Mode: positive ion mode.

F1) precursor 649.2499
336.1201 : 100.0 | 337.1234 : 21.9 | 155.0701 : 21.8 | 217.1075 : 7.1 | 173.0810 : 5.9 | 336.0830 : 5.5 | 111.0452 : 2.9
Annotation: Ranked ion formulas (unconfirmed): C32H41O14+ (93% of fragment height). The first would be C32H40O14 as [M+H]+. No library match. Elutes at 314 s.

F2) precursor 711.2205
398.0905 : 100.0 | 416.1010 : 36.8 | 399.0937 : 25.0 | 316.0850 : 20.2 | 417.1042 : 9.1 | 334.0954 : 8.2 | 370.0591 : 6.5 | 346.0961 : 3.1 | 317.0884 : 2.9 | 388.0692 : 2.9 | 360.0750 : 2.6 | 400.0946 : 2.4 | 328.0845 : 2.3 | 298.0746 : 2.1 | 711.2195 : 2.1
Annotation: Ranked ion formulas (unconfirmed): C26H39N4O19+ (100% of fragment height). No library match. Elutes at 308 s.

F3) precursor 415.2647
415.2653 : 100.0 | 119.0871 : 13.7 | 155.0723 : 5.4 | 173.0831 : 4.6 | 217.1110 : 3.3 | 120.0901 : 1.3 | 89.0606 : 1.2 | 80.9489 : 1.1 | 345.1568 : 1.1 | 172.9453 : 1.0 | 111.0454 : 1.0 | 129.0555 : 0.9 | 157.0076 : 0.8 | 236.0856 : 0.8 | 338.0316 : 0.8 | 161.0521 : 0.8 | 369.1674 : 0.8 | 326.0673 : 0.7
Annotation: Small ions: 129.0555 C6H9O3+, 119.0871 C9H11+, 111.0454 C6H7O2+, 89.0606 C4H9O2+. No confident formula. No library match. Elutes at 385 s.

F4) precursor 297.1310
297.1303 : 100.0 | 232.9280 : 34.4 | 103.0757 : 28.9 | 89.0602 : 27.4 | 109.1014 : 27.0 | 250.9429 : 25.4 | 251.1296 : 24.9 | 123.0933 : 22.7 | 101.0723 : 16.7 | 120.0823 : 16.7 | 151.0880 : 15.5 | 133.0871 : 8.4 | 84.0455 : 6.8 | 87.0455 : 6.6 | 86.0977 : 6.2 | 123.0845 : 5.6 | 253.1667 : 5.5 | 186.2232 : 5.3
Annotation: Small ions: 109.1014 C8H13+, 101.0723 C4H9N2O+, 89.0602 C4H9O2+, 87.0455 C4H7O2+, 84.0455 C4H6NO+. Often a marker: 89.0602 (polyethylene glycol unit), 84.0455 (glutamate or glutamine fragment); isomers are possible. No confident formula. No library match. Elutes at 295 s.

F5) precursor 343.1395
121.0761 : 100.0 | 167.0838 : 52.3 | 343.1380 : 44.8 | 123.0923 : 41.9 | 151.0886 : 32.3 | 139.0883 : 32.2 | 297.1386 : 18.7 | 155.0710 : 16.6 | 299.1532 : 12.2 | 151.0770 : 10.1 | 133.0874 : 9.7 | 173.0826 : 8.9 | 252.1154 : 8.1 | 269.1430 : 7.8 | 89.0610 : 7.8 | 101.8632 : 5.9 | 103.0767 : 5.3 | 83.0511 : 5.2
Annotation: Small ions: 151.0770 C9H11O2+, 123.0923 C7H11N2+, 121.0761 C7H9N2+, 103.0767 C5H11O2+, 89.0610 C4H9O2+. No confident formula. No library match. Elutes at 140 s.

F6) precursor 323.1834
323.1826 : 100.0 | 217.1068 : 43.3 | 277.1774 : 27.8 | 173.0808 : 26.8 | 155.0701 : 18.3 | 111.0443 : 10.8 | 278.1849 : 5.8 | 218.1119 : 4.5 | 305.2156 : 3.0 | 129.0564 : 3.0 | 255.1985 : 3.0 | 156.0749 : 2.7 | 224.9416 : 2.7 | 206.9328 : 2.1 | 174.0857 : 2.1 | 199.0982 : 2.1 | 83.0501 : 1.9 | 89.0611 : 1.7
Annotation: Neutral losses: CH2O2 to 277.1774. Tentative composition C16H28NaO5+. Elutes at 360 s.

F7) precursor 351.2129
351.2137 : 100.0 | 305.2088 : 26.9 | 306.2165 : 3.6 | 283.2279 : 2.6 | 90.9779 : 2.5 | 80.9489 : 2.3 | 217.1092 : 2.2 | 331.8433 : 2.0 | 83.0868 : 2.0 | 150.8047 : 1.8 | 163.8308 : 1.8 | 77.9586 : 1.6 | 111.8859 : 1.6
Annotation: Neutral losses: CH2O2 to 305.2088. Small ions: 83.0868 C6H11+. Ranked ion formulas (unconfirmed): C15H31N2O7+ (47% of fragment height). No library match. Elutes at 404 s.

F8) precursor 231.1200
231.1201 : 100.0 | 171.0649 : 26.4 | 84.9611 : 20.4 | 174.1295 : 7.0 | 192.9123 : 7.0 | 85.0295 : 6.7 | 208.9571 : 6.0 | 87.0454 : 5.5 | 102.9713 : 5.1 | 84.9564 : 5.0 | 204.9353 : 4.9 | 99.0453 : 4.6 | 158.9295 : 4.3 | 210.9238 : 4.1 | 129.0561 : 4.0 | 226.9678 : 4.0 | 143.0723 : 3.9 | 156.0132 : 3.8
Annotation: Tentative composition C9H20NaO5+. The call may need more than this one scan. Elutes at 154 s.

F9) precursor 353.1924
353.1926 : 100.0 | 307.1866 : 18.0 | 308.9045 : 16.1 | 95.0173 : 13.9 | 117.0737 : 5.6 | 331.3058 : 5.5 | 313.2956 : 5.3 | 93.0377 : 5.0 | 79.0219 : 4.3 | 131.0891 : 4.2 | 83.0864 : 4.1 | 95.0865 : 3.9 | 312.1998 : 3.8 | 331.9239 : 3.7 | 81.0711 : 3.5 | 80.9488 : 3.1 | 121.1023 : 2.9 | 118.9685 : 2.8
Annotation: Neutral losses: CH2O2 to 307.1866. Small ions: 121.1023 C9H13+, 95.0865 C7H11+, 83.0864 C6H11+, 81.0711 C6H9+. No confident formula. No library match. Elutes at 389 s.

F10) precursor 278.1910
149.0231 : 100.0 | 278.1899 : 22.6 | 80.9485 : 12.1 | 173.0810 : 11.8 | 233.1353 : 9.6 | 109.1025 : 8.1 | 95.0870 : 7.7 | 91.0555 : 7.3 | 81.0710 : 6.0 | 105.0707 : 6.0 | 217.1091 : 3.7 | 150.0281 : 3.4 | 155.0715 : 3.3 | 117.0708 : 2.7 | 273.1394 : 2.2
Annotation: Ion formula C20H24N+; adduct and structure open. Some main peaks are unassigned, so the spectrum may be mixed. Elutes at 375 s.

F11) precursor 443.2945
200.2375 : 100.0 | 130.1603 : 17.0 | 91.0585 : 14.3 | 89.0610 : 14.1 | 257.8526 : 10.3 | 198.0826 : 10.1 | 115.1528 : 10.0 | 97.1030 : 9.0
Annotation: Small ions: 130.1603 C8H20N+, 89.0610 C4H9O2+. No confident formula. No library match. Elutes at 440 s.

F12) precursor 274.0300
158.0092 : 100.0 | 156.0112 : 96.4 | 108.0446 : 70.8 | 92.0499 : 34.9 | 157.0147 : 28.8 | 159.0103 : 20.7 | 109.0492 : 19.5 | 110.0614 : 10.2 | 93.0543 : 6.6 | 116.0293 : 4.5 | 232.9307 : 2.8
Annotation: Small ions: 92.0499 C6H6N+. No confident formula. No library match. Elutes at 136 s.

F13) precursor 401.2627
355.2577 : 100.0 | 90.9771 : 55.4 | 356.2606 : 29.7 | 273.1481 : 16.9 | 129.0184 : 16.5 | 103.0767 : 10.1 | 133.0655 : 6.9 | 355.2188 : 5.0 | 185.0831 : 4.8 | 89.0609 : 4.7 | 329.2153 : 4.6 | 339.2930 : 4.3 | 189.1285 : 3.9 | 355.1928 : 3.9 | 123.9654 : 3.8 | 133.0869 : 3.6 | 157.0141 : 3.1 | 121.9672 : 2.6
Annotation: Neutral losses: CH2O2 to 355.2577. Small ions: 103.0767 C5H11O2+. No confident formula. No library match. Elutes at 498 s.

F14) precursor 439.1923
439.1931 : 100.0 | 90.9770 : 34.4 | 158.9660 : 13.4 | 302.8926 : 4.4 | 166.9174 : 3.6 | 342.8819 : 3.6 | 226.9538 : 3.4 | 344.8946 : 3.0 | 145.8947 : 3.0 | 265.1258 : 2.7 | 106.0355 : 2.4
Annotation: Tentative composition C20H32NaO9+. This ion alone may not settle the call. Elutes at 20 s.

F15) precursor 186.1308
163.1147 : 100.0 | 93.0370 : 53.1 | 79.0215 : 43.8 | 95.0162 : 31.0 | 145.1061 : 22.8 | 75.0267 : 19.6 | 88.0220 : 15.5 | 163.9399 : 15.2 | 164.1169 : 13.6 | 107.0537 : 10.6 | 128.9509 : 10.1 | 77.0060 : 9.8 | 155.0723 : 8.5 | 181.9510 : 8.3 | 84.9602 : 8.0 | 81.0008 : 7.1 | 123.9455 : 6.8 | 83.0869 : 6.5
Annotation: Small ions: 83.0869 C6H11+. No confident formula. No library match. Elutes at 232 s.

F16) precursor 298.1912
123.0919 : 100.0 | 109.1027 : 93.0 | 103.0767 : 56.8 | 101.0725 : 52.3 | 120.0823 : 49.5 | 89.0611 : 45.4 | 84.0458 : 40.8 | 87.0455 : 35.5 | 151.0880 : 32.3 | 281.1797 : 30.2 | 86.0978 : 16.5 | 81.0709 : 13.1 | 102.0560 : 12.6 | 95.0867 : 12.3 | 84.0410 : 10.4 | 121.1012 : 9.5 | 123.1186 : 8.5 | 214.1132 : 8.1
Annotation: Small ions: 123.0919 C7H11N2+, 120.0823 C8H10N+, 109.1027 C8H13+, 103.0767 C5H11O2+, 89.0611 C4H9O2+. Often a marker: 120.0823 (phenylalanine immonium), 89.0611 (polyethylene glycol unit); isomers are possible. No confident formula. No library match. Elutes at 257 s.

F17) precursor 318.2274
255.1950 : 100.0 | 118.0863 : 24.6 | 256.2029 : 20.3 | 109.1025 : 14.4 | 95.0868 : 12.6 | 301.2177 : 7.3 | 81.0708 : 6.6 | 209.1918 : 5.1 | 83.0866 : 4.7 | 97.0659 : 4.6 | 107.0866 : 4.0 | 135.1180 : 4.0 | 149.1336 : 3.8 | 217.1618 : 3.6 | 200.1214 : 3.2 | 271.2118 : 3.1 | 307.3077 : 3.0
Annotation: Small ions: 118.0863 C5H12NO2+, 109.1025 C8H13+, 95.0868 C7H11+, 81.0708 C6H9+. Ranked ion formulas (unconfirmed): C16H32NO5+ (84% of fragment height). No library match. Elutes at 360 s.

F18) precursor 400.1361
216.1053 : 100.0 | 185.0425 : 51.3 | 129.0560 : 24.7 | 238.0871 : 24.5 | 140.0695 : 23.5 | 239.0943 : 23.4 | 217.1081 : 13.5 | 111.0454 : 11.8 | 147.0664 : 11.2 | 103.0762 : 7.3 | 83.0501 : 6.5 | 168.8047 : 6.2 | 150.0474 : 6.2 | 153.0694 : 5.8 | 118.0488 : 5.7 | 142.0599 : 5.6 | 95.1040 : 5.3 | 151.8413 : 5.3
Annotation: Tentative composition C19H23NNaO7+. This ion alone may not settle the call. Elutes at 215 s.

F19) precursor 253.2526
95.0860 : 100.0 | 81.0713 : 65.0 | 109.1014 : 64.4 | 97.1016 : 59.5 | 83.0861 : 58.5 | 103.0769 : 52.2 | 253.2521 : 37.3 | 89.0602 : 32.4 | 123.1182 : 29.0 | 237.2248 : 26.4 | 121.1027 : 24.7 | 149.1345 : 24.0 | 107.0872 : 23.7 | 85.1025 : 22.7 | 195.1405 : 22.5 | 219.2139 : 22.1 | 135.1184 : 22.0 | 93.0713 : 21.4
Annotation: Ion formula C17H33O+; adduct and structure open. This scan alone may not settle the call. Elutes at 456 s.
Possible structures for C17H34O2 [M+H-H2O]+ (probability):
- 5-hydroxyheptadecan-2-one, CCCCCCCCCCCCC(O)CCC(C)=O (0.15)
- 2-hydroxyheptadecan-4-one, CCCCCCCCCCCCCC(=O)CC(C)O (0.04)
- something else (0.81)

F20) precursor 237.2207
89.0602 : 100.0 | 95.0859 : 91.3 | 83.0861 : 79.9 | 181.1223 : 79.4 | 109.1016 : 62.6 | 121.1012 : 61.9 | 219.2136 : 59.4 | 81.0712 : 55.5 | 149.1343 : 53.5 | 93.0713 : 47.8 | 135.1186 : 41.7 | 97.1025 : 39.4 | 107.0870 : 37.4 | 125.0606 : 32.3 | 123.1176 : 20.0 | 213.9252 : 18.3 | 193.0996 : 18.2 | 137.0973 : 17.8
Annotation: Small ions: 121.1012 C9H13+, 109.1016 C8H13+, 95.0859 C7H11+, 83.0861 C6H11+, 81.0712 C6H9+. No confident formula. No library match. Elutes at 360 s.

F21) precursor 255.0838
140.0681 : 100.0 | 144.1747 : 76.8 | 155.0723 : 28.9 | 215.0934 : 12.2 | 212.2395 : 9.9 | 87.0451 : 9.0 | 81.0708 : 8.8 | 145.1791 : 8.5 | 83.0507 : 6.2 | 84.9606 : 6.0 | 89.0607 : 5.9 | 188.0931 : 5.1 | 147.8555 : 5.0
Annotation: Small ions: 89.0607 C4H9O2+, 87.0451 C4H7O2+, 81.0708 C6H9+. No confident formula. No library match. Elutes at 293 s.

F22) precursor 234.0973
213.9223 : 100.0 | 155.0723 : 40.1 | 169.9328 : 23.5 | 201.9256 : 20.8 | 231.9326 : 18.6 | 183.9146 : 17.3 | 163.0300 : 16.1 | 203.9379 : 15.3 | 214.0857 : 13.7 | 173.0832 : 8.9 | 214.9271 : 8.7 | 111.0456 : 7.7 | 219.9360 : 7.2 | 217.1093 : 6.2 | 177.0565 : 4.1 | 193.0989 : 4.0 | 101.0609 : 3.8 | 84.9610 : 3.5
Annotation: Tentative composition C9H16NO6+. The call may need more than this one scan. Some main peaks are unassigned, so the spectrum may be mixed. Elutes at 112 s.

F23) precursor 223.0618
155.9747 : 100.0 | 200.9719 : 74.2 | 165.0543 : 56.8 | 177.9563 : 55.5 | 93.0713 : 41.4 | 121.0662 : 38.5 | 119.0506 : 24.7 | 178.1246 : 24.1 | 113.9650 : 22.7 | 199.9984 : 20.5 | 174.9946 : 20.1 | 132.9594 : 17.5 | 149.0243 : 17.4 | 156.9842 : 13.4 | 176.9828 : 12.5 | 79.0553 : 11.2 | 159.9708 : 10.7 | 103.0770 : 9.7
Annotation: Tentative composition C11H11O5+. The call may need more than this one scan. Some main peaks are unassigned, so the spectrum may be mixed. Elutes at 263 s.

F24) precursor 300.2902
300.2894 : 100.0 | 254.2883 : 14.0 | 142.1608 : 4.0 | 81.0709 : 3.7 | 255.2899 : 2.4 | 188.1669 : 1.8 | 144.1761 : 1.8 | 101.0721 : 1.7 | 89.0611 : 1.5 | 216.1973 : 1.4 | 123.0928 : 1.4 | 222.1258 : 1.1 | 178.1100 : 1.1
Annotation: C18H38NO2+; most likely C18H37NO2 as [M+H]+. No structure assigned. Elutes at 269 s.

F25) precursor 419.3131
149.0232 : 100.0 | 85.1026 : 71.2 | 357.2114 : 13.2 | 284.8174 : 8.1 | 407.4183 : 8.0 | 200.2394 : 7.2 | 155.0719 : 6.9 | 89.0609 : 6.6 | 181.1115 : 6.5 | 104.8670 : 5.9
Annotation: Tentative composition C26H43O4+. Elutes at 529 s.
Possible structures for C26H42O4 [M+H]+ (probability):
- Diisononyl phthalate, CC(C)CCCCCCOC(=O)c1ccccc1C(=O)OCCCCCCC(C)C (0.15)
- something else (0.85)

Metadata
MS platform: Q Exactive
Preparation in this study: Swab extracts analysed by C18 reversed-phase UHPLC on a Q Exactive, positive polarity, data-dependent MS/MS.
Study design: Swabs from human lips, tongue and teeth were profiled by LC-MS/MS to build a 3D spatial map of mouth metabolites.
Run type: standard
Method: C18 RP-UHPLC, Q Exactive, positive mode
Data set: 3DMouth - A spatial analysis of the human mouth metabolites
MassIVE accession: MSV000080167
